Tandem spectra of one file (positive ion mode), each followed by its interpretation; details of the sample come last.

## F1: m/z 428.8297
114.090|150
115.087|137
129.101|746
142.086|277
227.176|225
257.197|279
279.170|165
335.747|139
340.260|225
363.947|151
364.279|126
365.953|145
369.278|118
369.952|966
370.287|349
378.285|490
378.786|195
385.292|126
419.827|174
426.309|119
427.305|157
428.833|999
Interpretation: By mass alone: 115.087 C5H11N2O+. Observed at 6.1 min.

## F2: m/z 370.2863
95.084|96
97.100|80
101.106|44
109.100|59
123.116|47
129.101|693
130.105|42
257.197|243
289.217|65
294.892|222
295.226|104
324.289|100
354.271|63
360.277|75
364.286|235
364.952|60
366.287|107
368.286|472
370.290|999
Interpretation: By mass alone: 101.106 C5H13N2+, 97.100 C7H13+. Observed at 5.9 min.

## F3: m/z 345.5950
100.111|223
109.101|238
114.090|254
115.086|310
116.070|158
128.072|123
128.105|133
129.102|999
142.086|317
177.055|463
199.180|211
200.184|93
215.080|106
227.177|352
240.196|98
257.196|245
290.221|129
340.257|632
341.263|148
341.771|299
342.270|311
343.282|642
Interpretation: By mass alone: 116.070 C5H10NO2+, 115.086 C5H11N2O+, 100.111 C6H14N+. Observed at 6.0 min.

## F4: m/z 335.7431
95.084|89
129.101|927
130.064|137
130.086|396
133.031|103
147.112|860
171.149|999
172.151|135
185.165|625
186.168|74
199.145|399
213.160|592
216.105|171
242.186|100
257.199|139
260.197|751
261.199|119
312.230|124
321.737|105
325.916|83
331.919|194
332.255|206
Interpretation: Unassigned. Observed at 6.1 min.

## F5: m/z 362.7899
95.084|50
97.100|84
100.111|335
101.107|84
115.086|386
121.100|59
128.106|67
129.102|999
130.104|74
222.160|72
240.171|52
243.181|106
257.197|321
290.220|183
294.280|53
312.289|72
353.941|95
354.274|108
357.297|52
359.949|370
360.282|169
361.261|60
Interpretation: By mass alone: 115.086 C5H11N2O+, 101.107 C5H13N2+, 100.111 C6H14N+, 97.100 C7H13+. Observed at 5.9 min.

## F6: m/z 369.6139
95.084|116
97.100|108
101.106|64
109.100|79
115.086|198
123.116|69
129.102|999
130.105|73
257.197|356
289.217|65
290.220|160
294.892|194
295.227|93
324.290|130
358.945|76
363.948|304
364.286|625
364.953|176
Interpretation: By mass alone: 115.086 C5H11N2O+, 101.106 C5H13N2+, 97.100 C7H13+. Observed at 5.8 min.

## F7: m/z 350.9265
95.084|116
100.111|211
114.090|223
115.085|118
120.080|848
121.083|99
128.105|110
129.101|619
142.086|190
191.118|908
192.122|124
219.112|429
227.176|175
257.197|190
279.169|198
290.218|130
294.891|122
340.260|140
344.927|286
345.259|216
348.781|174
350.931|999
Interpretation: By mass alone: 115.085 C5H11N2O+, 100.111 C6H14N+. Observed at 5.8 min.

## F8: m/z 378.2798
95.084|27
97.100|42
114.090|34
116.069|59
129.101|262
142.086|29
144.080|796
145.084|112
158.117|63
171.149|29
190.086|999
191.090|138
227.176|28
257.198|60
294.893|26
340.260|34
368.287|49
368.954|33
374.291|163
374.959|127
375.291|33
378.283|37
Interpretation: By mass alone: 144.080 C10H10N+, 116.069 C5H10NO2+. Tentative formulas, best first: C19H40NO6+ 0.13. Observed at 6.0 min.

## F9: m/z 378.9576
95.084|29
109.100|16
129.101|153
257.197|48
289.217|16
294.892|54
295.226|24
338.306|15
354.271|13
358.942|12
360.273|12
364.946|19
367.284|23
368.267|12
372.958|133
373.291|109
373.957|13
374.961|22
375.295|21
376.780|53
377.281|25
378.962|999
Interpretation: No confident match or formula. Observed at 6.1 min.

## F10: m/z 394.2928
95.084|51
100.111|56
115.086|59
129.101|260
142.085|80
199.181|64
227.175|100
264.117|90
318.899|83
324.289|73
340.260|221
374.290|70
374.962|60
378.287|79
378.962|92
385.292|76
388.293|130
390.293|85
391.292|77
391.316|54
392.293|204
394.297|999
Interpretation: Precursor loses HF to 374.290, 3 H2O to 340.260. By mass alone: 115.086 C5H11N2O+, 100.111 C6H14N+. Observed at 6.2 min.

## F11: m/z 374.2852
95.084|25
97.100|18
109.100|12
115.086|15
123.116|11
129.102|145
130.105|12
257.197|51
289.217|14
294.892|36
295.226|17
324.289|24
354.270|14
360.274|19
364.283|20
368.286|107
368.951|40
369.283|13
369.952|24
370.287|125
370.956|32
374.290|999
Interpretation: By mass alone: 115.086 C5H11N2O+, 97.100 C7H13+. Observed at 6.0 min.

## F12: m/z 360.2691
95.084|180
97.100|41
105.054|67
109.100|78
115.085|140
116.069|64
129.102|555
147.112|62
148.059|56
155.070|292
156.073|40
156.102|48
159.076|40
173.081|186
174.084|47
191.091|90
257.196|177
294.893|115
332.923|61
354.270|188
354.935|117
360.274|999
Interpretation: By mass alone: 116.069 C5H10NO2+, 115.085 C5H11N2O+, 105.054 C4H9O3+, 97.100 C7H13+. Observed at 6.2 min.

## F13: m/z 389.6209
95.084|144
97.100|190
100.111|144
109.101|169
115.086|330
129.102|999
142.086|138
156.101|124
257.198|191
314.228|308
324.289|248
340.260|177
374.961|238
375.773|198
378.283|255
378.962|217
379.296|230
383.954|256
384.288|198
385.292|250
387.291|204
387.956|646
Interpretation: By mass alone: 115.086 C5H11N2O+, 100.111 C6H14N+, 97.100 C7H13+. Observed at 6.2 min.

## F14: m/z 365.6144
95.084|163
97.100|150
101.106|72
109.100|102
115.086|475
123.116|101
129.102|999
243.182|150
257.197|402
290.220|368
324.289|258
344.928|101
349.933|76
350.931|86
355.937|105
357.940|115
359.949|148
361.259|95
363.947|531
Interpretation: By mass alone: 115.086 C5H11N2O+, 101.106 C5H13N2+, 97.100 C7H13+. Observed at 6.0 min.

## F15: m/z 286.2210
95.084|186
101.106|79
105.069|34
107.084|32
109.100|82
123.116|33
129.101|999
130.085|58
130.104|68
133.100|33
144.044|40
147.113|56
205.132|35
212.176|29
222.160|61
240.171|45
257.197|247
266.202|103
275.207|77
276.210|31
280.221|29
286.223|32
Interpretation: By mass alone: 101.106 C5H13N2+. Tentative formulas, best first: C13H28N5O2+ 0.10. Observed at 6.1 min.

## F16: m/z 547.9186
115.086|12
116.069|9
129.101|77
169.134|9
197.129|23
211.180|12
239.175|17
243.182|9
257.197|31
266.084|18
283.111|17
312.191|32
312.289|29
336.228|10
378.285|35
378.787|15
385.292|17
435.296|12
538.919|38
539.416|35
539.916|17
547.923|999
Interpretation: By mass alone: 116.069 C5H10NO2+, 115.086 C5H11N2O+. Observed at 5.9 min.

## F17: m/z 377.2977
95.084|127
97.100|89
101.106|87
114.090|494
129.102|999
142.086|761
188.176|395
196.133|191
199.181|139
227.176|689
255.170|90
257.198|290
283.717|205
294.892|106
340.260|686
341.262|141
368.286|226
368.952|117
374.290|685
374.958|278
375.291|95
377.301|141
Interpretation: By mass alone: 101.106 C5H13N2+, 97.100 C7H13+. Observed at 5.8 min.

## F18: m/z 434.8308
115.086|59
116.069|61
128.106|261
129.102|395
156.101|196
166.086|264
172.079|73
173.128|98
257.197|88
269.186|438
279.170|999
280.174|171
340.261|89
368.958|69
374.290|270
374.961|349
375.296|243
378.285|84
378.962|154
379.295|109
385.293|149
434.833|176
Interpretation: By mass alone: 116.069 C5H10NO2+, 115.086 C5H11N2O+. Observed at 6.2 min.

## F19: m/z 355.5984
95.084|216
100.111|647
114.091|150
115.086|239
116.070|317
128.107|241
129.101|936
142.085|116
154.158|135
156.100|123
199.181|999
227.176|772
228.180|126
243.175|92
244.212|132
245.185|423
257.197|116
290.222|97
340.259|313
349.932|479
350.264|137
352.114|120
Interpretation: By mass alone: 154.158 C10H20N+, 116.070 C5H10NO2+, 115.086 C5H11N2O+, 100.111 C6H14N+. Observed at 5.8 min.

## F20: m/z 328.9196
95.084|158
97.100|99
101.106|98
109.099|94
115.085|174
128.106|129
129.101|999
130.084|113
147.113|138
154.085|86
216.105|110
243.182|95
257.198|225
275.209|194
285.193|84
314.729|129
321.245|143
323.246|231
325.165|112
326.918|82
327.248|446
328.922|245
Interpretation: By mass alone: 115.085 C5H11N2O+, 101.106 C5H13N2+, 97.100 C7H13+. Observed at 6.1 min.

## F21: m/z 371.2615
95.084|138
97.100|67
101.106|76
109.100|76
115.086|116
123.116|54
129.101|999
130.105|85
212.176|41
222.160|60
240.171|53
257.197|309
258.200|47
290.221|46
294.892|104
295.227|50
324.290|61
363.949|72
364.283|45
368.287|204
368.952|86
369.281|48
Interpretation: Best ion formula, uncertain: C23H35N2O2+. Observed at 5.8 min.
Peak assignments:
95.084 = C7H11+
97.100 = C7H13+
101.106 = C5H13N2+
109.100 = C8H13+
115.086 = C5H11N2O+
123.116 = C9H15+
240.171 = C17H22N+ loss of C6H13NO2
257.197 = C17H25N2+ loss of C6H10O2

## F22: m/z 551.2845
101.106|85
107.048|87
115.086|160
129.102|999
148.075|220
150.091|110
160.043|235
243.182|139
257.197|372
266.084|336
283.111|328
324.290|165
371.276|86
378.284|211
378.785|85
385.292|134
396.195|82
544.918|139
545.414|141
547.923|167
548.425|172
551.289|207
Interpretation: By mass alone: 115.086 C5H11N2O+, 101.106 C5H13N2+. Observed at 6.0 min.

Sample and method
Species: Photorhabdus or Xenorhabdus
Acquired on: impact
Preparation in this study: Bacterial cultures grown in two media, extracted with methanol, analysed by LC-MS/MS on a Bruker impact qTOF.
Method: Bruker impact qTOF LC-MS/MS
Material: bacterial culture extract
Extract: methanol
Data set: PhotoXeno Thai screen
Accession: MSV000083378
